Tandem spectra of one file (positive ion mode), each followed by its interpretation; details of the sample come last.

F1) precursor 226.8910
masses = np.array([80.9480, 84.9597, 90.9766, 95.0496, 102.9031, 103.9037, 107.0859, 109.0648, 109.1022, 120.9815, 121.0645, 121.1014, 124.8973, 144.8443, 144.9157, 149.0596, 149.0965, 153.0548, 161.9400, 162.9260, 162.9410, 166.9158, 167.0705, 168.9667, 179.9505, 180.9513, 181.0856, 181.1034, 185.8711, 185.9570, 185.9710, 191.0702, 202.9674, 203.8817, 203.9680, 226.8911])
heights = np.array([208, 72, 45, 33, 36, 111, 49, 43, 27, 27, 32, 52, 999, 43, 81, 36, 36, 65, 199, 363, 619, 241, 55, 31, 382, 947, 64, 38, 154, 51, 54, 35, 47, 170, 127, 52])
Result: Reads as inorganic or metal-containing ion. tR 0.6 min.

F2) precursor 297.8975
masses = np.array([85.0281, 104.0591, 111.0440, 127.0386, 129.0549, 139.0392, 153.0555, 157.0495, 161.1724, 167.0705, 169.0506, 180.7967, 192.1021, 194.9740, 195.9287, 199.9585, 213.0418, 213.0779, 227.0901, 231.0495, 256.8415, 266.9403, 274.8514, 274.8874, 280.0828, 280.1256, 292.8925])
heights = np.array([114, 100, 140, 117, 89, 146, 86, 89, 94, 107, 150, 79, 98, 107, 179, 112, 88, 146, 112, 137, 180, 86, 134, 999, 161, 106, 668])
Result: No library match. Formula: undetermined. Fragments with one fitting formula: 85.0281 C4H5O2+. tR 0.7 min.

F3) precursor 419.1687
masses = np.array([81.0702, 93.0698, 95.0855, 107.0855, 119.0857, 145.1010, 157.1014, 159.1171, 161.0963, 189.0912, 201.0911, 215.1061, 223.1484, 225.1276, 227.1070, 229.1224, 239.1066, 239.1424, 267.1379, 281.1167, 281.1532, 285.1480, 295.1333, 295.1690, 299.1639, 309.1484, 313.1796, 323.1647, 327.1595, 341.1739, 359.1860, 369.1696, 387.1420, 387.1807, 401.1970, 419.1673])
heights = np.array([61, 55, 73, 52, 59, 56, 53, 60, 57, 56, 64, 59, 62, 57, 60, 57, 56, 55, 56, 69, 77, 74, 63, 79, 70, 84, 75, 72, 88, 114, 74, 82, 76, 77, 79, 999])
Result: Ion formula probably C20H28NaO8+. Another ion of the same compound would help confirm this. tR 8.5 min.
Fragment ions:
81.0702 C6H9+
93.0698 C7H9+
95.0855 C7H11+
107.0855 C8H11+
119.0857 C9H11+
145.1010 C11H13+
157.1014 C12H13+
159.1171 C12H15+
161.0963 C11H13O+
189.0912 C12H13O2+
201.0911 C13H13O2+
215.1061 C14H15O2+
223.1484 C17H19+
225.1276 C16H17O+
227.1070 C15H15O2+
229.1224 C15H17O2+
239.1424 C17H19O+
267.1379 C18H19O2+
281.1167 C18H17O3+
281.1532 C19H21O2+
285.1480 C18H21O3+
295.1333 C19H19O3+
299.1639 C19H23O3+
327.1595 C20H23O4+ loss of H5NaO4
387.1420 C19H24NaO7+ loss of CH4O
419.1673 C20H28NaO8+ (precursor)

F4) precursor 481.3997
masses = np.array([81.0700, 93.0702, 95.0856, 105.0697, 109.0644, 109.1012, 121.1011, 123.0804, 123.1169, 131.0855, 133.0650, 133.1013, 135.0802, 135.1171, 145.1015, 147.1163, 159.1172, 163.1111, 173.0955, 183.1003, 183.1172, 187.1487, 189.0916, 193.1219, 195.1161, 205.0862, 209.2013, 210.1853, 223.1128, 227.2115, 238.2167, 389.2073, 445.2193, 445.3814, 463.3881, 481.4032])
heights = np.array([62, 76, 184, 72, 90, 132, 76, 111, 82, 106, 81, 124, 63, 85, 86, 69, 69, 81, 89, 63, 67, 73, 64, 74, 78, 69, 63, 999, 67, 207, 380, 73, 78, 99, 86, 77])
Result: The ion is C28H53N2O4+. A better scan would help confirm this. tR 10.3 min.
Fragment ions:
81.0700 C6H9+
93.0702 C7H9+
95.0856 C7H11+
105.0697 C8H9+
109.0644 C7H9O+
109.1012 C8H13+
121.1011 C9H13+
123.0804 C8H11O+
123.1169 C9H15+
131.0855 C10H11+
133.0650 C9H9O+
133.1013 C10H13+
135.0802 C9H11O+
135.1171 C10H15+
145.1015 C11H13+
147.1163 C11H15+
159.1172 C12H15+
163.1111 C11H15O+
173.0955 C12H13O+
183.1172 C14H15+
187.1487 C14H19+
189.0916 C12H13O2+
193.1219 C12H17O2+
195.1161 C15H15+
205.0862 C12H13O3+
209.2013 C13H25N2+
210.1853 C13H24NO+
227.2115 C13H27N2O+
238.2167 C15H28NO+
463.3881 C28H51N2O3+ loss of H2O
481.4032 C28H53N2O4+ (precursor)

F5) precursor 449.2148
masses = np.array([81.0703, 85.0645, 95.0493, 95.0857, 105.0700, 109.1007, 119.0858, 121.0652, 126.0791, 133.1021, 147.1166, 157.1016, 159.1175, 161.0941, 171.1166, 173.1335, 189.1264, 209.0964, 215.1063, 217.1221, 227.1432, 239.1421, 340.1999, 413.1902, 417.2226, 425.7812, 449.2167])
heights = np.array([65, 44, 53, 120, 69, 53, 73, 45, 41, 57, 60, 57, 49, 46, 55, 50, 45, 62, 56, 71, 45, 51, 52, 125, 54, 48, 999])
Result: C22H34NaO8+; most likely C22H34O8 as [M+Na]+. No structure assigned. Another ion of the same compound would help confirm this. tR 10.5 min.
Fragment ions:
81.0703 C6H9+
85.0645 C5H9O+
95.0493 C6H7O+
95.0857 C7H11+
105.0700 C8H9+
109.1007 C8H13+
119.0858 C9H11+
121.0652 C8H9O+
133.1021 C10H13+
147.1166 C11H15+
157.1016 C12H13+
159.1175 C12H15+
161.0941 C9H14NaO+
171.1166 C13H15+
173.1335 C13H17+
209.0964 C15H13O+
215.1063 C14H15O2+
217.1221 C14H17O2+
227.1432 C16H19O+
239.1421 C17H19O+
340.1999 C20H29NaO3+•
449.2167 C22H34NaO8+ (precursor)

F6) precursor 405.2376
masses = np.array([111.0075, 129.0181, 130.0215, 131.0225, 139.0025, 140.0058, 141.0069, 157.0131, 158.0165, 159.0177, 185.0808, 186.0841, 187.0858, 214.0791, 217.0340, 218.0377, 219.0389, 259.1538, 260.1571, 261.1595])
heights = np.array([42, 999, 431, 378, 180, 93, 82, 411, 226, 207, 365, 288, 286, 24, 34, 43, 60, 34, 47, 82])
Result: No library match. Formula: undetermined. Fragments with one fitting formula: 157.0131 C6H5O5+, 129.0181 C5H5O4+. tR 10.8 min.

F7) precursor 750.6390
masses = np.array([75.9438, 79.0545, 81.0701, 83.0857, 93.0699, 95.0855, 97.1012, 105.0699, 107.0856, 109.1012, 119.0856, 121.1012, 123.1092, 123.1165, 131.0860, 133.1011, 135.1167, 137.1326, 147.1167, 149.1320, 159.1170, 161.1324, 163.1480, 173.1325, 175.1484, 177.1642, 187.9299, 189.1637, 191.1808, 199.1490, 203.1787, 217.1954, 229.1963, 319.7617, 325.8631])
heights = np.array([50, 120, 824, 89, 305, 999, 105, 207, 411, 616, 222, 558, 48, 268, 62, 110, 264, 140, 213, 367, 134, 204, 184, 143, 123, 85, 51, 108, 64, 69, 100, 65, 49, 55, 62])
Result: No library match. Formula candidates: C49H84NO4+, score 0.86. Top candidate: [M+NH4]+ of C49H80O4. If C49H84NO4+: peaks explained: 217.1954 C16H25+, 203.1787 C15H23+, 199.1490 C15H19+, 189.1637 C14H21+, 177.1642 C13H21+, 175.1484 C13H19+, 173.1325 C13H17+, 163.1480 C12H19+, 161.1324 C12H17+, 159.1170 C12H15+, 149.1320 C11H17+, 147.1167 C11H15+, 137.1326 C10H17+, 135.1167 C10H15+, 133.1011 C10H13+, 131.0860 C10H11+, 123.1165 C9H15+, 121.1012 C9H13+, 119.0856 C9H11+, 109.1012 C8H13+, 107.0856 C8H11+, 105.0699 C8H9+, 97.1012 C7H13+, 95.0855 C7H11+, 93.0699 C7H9+, 83.0857 C6H11+, 81.0701 C6H9+, 79.0545 C6H7+. tR 11.6 min.

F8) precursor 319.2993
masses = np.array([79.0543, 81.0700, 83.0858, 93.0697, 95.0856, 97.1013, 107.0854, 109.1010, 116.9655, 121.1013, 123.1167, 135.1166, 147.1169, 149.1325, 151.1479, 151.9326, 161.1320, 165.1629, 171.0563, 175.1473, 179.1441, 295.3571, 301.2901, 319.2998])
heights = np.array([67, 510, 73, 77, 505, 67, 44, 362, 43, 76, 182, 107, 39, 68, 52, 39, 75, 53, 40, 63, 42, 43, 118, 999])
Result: C22H39O+; most likely C22H40O2 as [M+H-H2O]+. No structure assigned. Likely class: Fatty Acyls. tR 12.4 min.
Fragment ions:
79.0543 C6H7+
81.0700 C6H9+
83.0858 C6H11+
93.0697 C7H9+
95.0856 C7H11+
97.1013 C7H13+
107.0854 C8H11+
109.1010 C8H13+
121.1013 C9H13+
123.1167 C9H15+
135.1166 C10H15+
147.1169 C11H15+
149.1325 C11H17+
151.1479 C11H19+
161.1320 C12H17+
165.1629 C12H21+
175.1473 C13H19+
319.2998 C22H39O+ (precursor)

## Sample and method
Source given for the study: environmental samples
Mass spectrometer: Q Exactive
Study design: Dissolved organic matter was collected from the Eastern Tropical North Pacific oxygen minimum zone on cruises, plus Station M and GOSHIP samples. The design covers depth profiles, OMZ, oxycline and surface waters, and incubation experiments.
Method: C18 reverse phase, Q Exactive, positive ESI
Extract: solid phase extraction (PPL), methanol
Material: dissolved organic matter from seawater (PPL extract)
Title: Lab ETNP 2017 and 2018
MassIVE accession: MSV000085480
